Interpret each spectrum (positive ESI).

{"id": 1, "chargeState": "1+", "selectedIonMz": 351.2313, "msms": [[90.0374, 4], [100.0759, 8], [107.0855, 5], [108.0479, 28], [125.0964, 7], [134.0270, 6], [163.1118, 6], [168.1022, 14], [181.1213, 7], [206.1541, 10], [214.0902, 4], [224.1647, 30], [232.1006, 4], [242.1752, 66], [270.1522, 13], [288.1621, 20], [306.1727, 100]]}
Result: Precursor loses C2H7N to 306.1727. By mass alone: 107.0855 C8H11+. Eluted at 2.1 min.

{"id": 2, "chargeState": "1+", "selectedIonMz": 301.1171, "msms": [[90.9780, 5], [185.0708, 4, "C11H9N2O+"], [211.0866, 20, "C13H11N2O+"], [239.0814, 11, "C14H11N2O2+"], [247.0863, 8, "C16H11N2O+"], [265.0962, 5, "C16H13N2O2+"], [283.1072, 100, "C16H15N2O3+"], [301.1175, 27, "C16H17N2O4+ precursor"]]}
Result: [M+H]+ of C16H16N2O4; best candidate, uncertain: 3,4,5-trihydroxy-1-(9H-pyrido[3,4-b]indol-1-yl)pentan-1-one, O=C(CC(O)C(O)CO)c1nccc2c1[nH]c1ccccc12. Confidence 0.64. Eluted at 2.2 min.
Chance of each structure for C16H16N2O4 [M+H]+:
  3,4,5-trihydroxy-1-(9H-pyrido[3,4-b]indol-1-yl)pentan-1-one, O=C(CC(O)C(O)CO)c1nccc2c1[nH]c1ccccc12: 64%
  3,4,5-trihydroxy-2-(9H-pyrido[3,4-b]indol-1-yl)pentanal, O=CC(c1nccc2c1[nH]c1ccccc12)C(O)C(O)CO: 3%
  other: 33%

{"id": 3, "chargeState": "1+", "selectedIonMz": 253.1411, "msms": [[209.1150, 50, "C10H18NaO3+"], [211.1438, 3], [212.1477, 17], [253.1408, 100, "C12H22NaO4+ precursor"]]}
Result: Best ion formula, uncertain: C12H22NaO4+. Confidence 0.81. Eluted at 2.2 min.

{"id": 4, "chargeState": "1+", "selectedIonMz": 209.1146, "msms": [[84.9599, 2], [93.0699, 2, "C7H9+"], [99.0441, 2, "C5H7O2+"], [121.1013, 2, "C9H13+"], [123.0807, 5, "C8H11O+"], [125.0961, 2, "C8H13O+"], [133.1013, 2, "C10H13+"], [141.0742, 2], [149.0961, 2, "C10H13O+"], [151.1118, 4, "C10H15O+"], [153.1390, 2], [161.1077, 3], [163.0586, 5], [163.1235, 3], [165.0887, 33, "C8H14NaO2+"], [181.1337, 6], [191.1190, 6], [209.1148, 100, "C10H18NaO3+ precursor"]]}
Result: Best ion formula, uncertain: C10H18NaO3+. Confidence 0.57. Eluted at 2.2 min.

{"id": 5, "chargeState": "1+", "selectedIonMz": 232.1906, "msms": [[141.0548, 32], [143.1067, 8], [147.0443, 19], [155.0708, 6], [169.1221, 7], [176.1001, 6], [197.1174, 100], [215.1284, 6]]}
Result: Best ion formula, uncertain: C12H26NO3+. The call may need more than this one scan. Much of the strong signal is not assigned to this ion. Eluted at 2.2 min.

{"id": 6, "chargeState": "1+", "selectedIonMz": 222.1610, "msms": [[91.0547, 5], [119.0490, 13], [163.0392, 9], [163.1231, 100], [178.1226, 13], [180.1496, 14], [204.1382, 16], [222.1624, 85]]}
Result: Precursor loses C2H2O to 180.1496. By mass alone: 163.1231 C10H15N2+. Formula candidates: C12H20N3O+ (score 0.28, explains 72%). Eluted at 2.3 min.

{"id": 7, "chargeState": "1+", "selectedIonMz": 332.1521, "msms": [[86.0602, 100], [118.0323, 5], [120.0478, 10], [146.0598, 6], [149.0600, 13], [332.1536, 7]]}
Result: By mass alone: 86.0602 C4H8NO+. Formula candidates: C15H26NO5S+ (score 0.32, explains 82%). Eluted at 2.3 min.

{"id": 8, "chargeState": "1+", "selectedIonMz": 320.1523, "msms": [[81.0701, 11, "C6H9+"], [95.0856, 9, "C7H11+"], [97.0648, 8, "C6H9O+"], [99.0804, 14, "C6H11O+"], [109.1013, 13, "C8H13+"], [124.0429, 26, "C3H10NO2S+"], [137.0961, 26, "C9H13O+"], [141.0910, 27, "C8H13O2+"], [151.1121, 6, "C10H15O+"], [179.1068, 21, "C11H15O2+"], [192.0686, 4, "C7H14NO3S+"], [202.0892, 4, "C9H16NO2S+"], [204.0690, 5, "C8H14NO3S+"], [230.0847, 22, "C10H16NO3S+"], [248.0951, 100, "C10H18NO4S+"], [260.1305, 4, "C12H22NO3S+"], [302.1408, 15, "C14H24NO4S+"], [320.1491, 18, "C14H26NO5S+ precursor"]]}
Result: C14H26NO5S+; most likely C14H25NO5S as [M+H]+. No structure assigned. Confidence 0.72. Eluted at 2.3 min.

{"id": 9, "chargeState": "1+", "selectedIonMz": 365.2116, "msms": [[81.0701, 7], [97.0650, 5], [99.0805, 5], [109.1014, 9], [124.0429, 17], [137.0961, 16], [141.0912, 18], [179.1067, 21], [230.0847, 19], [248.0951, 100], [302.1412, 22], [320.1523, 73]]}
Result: Precursor loses C2H7N to 320.1523. By mass alone: 109.1014 C8H13+, 81.0701 C6H9+. Eluted at 2.3 min.

{"id": 10, "chargeState": "1+", "selectedIonMz": 257.1031, "msms": [[140.0684, 1], [186.1026, 30, "C11H12N3+"], [212.1277, 1], [214.0976, 18, "C12H12N3O+"], [240.1207, 2], [257.1033, 100, "C13H13N4O2+ precursor"]]}
Result: Likely Lumiflavin, Cc1cc2nc3c(O)nc(=O)nc-3n(C)c2cc1C (C13H12N4O2, [M+H]+). Likely class: Pteridines and derivatives. Confidence 0.81. Eluted at 2.4 min.
Chance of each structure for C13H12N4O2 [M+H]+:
  Lumiflavin, Cc1cc2nc3c(O)nc(=O)nc-3n(C)c2cc1C: 81%
  other: 19%

{"id": 11, "chargeState": "1+", "selectedIonMz": 322.1677, "msms": [[81.0701, 20, "C6H9+"], [85.0649, 16, "C5H9O+"], [107.0855, 35, "C8H11+"], [124.0427, 100, "C3H10NO2S+"], [125.0596, 13, "C7H9O2+"], [125.0962, 27, "C8H13O+"], [135.1169, 53, "C10H15+"], [153.1277, 17, "C10H17O+"], [155.1433, 19, "C10H19O+"], [163.1120, 24, "C11H15O+"], [181.1224, 42, "C11H17O2+"], [220.1007, 15, "C9H18NO3S+"], [230.0847, 23], [248.0952, 73, "C10H18NO4S+"], [248.1317, 16, "C11H22NO3S+"], [286.1462, 32, "C14H24NO3S+"], [304.1571, 97, "C14H26NO4S+"], [322.1683, 51, "C14H28NO5S+ precursor"]]}
Result: Best ion formula, uncertain: C14H28NO5S+. Confidence 0.61. Eluted at 2.4 min.

{"id": 12, "chargeState": "1+", "selectedIonMz": 739.2914, "msms": [[86.0601, 13, "C4H8NO+"], [114.0550, 21, "C5H8NO2+"], [121.0284, 17, "C7H5O2+"], [131.0817, 25, "C5H11N2O2+"], [162.0547, 16, "C9H8NO2+"], [246.1080, 15, "C9H16N3O5+"], [249.0869, 100], [259.0711, 27, "C13H11N2O4+"], [277.0815, 51, "C13H13N2O5+"], [318.1088, 12], [346.1038, 46], [364.1136, 39], [415.1232, 17], [433.1349, 25], [451.1455, 22], [591.2028, 20], [609.2155, 51], [739.2894, 49, "C30H43N8O14+ precursor"]]}
Result: [M+H]+ of C30H42N8O14; a weak lead is Amychelin, O=CN(O)CCCC(NC(=O)C(CO)NC(=O)C(CO)NC(=O)C(CO)NC(=O)C1COC(c2ccccc2O)=N1)C(=O)NC1CCCN(O)C1=O or something close to it. Confidence 0.52. Eluted at 2.4 min.
Chance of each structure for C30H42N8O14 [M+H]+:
  Amychelin, O=CN(O)CCCC(NC(=O)C(CO)NC(=O)C(CO)NC(=O)C(CO)NC(=O)C1COC(c2ccccc2O)=N1)C(=O)NC1CCCN(O)C1=O: 42%
  other: 58%

{"id": 13, "chargeState": "1+", "selectedIonMz": 592.3916, "msms": [[87.0441, 11, "C4H7O2+"], [89.0598, 100, "C4H9O2+"], [133.0860, 91, "C6H13O3+"], [177.1120, 29, "C8H17O4+"], [547.3331, 25, "C24H51O13+"], [592.3946, 18, "C26H58NO13+ precursor"]]}
Result: C26H58NO13+; most likely C26H54O13 as [M+NH4]+. No structure assigned. Confidence 0.77. Eluted at 2.4 min.
Chance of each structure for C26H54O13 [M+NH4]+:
  CCOCCOCCOCCOCCOCCOCCOCCOCCOCCOCCOCCOCCO: 43%
  OCCOCCOCCOCCOCCOCCCCOCCOCCOCCOCCOCCOCCO: 5%
  other: 52%

{"id": 14, "chargeState": "1+", "selectedIonMz": 547.3331, "msms": [[87.0441, 13, "C4H7O2+"], [89.0598, 100, "C4H9O2+"], [133.0859, 55, "C6H13O3+"], [177.1121, 16, "C8H17O4+"]]}
Result: Likely dodecaethylene glycol, OCCOCCOCCOCCOCCOCCOCCOCCOCCOCCOCCOCCO (C24H50O13, [M+H]+). Confidence 0.84. Eluted at 2.4 min.
Chance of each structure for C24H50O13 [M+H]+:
  dodecaethylene glycol, OCCOCCOCCOCCOCCOCCOCCOCCOCCOCCOCCOCCO: 84%
  other: 16%

{"id": 15, "chargeState": "1+", "selectedIonMz": 283.1512, "msms": [[80.0236, 7], [123.0417, 100, "C5H8NaO2+"], [167.0680, 11, "C7H12NaO3+"], [225.1097, 8, "C10H18NaO4+"], [265.1423, 5, "C13H22NaO4+"], [283.1504, 61, "C13H24NaO5+ precursor"]]}
Result: Best ion formula, uncertain: C13H24NaO5+. The call may need more than this one scan. Confidence 0.64. Eluted at 2.4 min.

{"id": 16, "chargeState": "1+", "selectedIonMz": 235.1083, "msms": [[147.0919, 8, "C9H11N2+"], [161.1075, 3, "C10H13N2+"], [171.0806, 7], [173.0713, 3, "C10H9N2O+"], [179.1071, 3, "C11H15O2+"], [189.1026, 11, "C11H13N2O+"], [191.0816, 45, "C10H11N2O2+"], [199.0752, 7], [217.0978, 63, "C12H13N2O2+"], [235.1081, 100, "C12H15N2O3+ precursor"]]}
Result: [M+H]+ of C12H14N2O3; best candidate, uncertain: 4-(2-hydroxyethyl)-6,7-dimethyl-1H-quinoxaline-2,3-dione, Cc1cc2[nH]c(=O)c(=O)n(CCO)c2cc1C. Confidence 0.55. Eluted at 2.4 min.
Chance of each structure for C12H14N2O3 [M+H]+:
  4-(2-hydroxyethyl)-6,7-dimethyl-1H-quinoxaline-2,3-dione, Cc1cc2[nH]c(=O)c(=O)n(CCO)c2cc1C: 55%
  other: 45%

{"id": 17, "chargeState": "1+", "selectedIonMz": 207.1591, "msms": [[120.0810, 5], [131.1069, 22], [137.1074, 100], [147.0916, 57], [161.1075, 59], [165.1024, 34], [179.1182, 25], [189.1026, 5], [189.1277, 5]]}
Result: The ion is C10H23O4+. A better scan would help confirm this. Much of the strong signal is not assigned to this ion. Eluted at 2.4 min.

{"id": 18, "chargeState": "1+", "selectedIonMz": 265.1406, "msms": [[87.0442, 3, "C4H7O2+"], [91.0542, 1, "C7H7+"], [99.0441, 1, "C5H7O2+"], [101.0597, 10, "C5H9O2+"], [119.9779, 1], [131.0702, 7, "C6H11O3+"], [165.0883, 1, "C8H14NaO2+"], [177.0903, 2, "C11H13O2+"], [247.0831, 1], [247.1308, 1, "C13H20NaO3+"], [265.1405, 100, "C13H22NaO4+ precursor"]]}
Result: C13H22NaO4+; most likely C13H22O4 as [M+Na]+. No structure assigned. Another ion of the same compound would help confirm this. Confidence 0.83. Eluted at 2.5 min.

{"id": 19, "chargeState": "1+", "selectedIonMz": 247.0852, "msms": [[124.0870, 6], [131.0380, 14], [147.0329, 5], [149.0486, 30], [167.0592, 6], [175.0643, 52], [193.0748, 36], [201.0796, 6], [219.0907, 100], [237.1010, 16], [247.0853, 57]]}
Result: Probably not a sample metabolite as such: calcium adduct ion, CaC9H19O5+. Confidence 0.96. Eluted at 2.5 min.

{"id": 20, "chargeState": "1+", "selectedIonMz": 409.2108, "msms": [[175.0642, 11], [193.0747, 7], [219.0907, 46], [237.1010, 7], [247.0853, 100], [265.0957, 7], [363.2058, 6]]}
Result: Reads as metal adduct ion. Confidence 0.62. Eluted at 2.5 min.

{"id": 21, "chargeState": "1+", "selectedIonMz": 241.0684, "msms": [[81.0698, 4, "C6H9+"], [99.0441, 12, "C5H7O2+"], [107.0856, 13], [111.0804, 4, "C7H11O+"], [119.0854, 5], [121.1012, 4], [123.0805, 5, "C8H11O+"], [135.1168, 4], [137.0959, 4], [159.0661, 27, "C7H11O4+"], [163.0504, 12], [181.0472, 94, "C7H10NaO4+"], [199.0865, 4], [205.1222, 4], [241.0685, 100, "C9H14NaO6+ precursor"]]}
Result: [M+Na]+ of C9H14O6; best candidate, uncertain: triacetin, CC(=O)OCC(COC(C)=O)OC(C)=O. Another ion of the same compound would help confirm this. Confidence 0.51. Eluted at 2.6 min.

{"id": 22, "chargeState": "1+", "selectedIonMz": 736.4328, "msms": [[87.0442, 38, "C4H7O2+"], [89.0599, 100, "C4H9O2+"], [95.0489, 7, "C6H7O+"], [99.0441, 35, "C5H7O2+"], [133.0861, 67, "C6H13O3+"], [155.0701, 10, "C8H11O3+"], [176.1006, 7], [177.1117, 11, "C8H17O4+"], [179.2222, 5], [227.8018, 7], [251.0456, 6], [343.2424, 7, "C26H31+"], [595.5253, 10], [685.6985, 6], [719.3916, 8]]}
Result: C32H66NO17+; most likely C32H62O17 as [M+NH4]+. No structure assigned. Confidence 0.83. Eluted at 2.6 min.
Chance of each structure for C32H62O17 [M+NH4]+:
  OCCOCCOCCOCCOCCOCCOCCOC1COC2C(OCCOCCOCCOCCOCCOCCO)COC12 (in silico): 12%
  other: 88%

{"id": 23, "chargeState": "1+", "selectedIonMz": 301.0614, "msms": [[181.0498, 21, "C10H8NNaO+•"], [185.1152, 5], [194.0577, 4, "C11H9NNaO+"], [195.0655, 4, "C11H10NNaO+•"], [209.0686, 7, "C11H10N2NaO+"], [210.0765, 8, "C11H11N2NaO+•"], [213.0398, 3], [237.0636, 35, "C12H10N2NaO2+"], [238.0713, 4, "C12H11N2NaO2+•"], [239.1261, 5], [242.1170, 7], [283.1087, 5], [286.0369, 2], [301.0614, 100, "C13H14N2NaO3S+ precursor"]]}
Result: C13H14N2NaO3S+; most likely C13H14N2O3S as [M+Na]+. No structure assigned. Another ion of the same compound would help confirm this. Confidence 0.72. Eluted at 2.6 min.

{"id": 24, "chargeState": "1+", "selectedIonMz": 367.1627, "msms": [[81.0337, 10, "C5H5O+"], [190.0974, 55, "C10H12N3O+"], [191.0815, 6, "C10H11N2O2+"], [216.0771, 17, "C11H10N3O2+"], [306.1440, 21, "C15H20N3O4+"], [307.1277, 9, "C15H19N2O5+"], [324.1553, 100, "C15H22N3O5+"], [332.1241, 9, "C16H18N3O5+"], [350.1347, 43, "C16H20N3O6+"]]}
Result: C16H23N4O6+; most likely C16H22N4O6 as [M+H]+. No structure assigned. Confidence 0.87. Eluted at 2.6 min.

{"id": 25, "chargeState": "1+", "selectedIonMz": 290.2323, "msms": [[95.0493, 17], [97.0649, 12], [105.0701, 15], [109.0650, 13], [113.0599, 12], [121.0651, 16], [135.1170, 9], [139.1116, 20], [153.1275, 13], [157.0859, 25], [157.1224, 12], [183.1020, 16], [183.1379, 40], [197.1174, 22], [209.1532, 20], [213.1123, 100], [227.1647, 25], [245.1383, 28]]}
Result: Best ion formula, uncertain: C15H32NO4+. A better scan would help confirm this. Much of the strong signal is not assigned to this ion. Eluted at 2.6 min.

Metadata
Organism: Amycolatopsis
Acquired on: Q-Exactive
Preparation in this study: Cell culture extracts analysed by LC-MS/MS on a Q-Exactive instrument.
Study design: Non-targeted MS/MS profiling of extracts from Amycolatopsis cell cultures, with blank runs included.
This injection: method: Q-Exactive LC-MS/MS; material: cell culture extract
Dataset: Amycolatopsis Extracts
MassIVE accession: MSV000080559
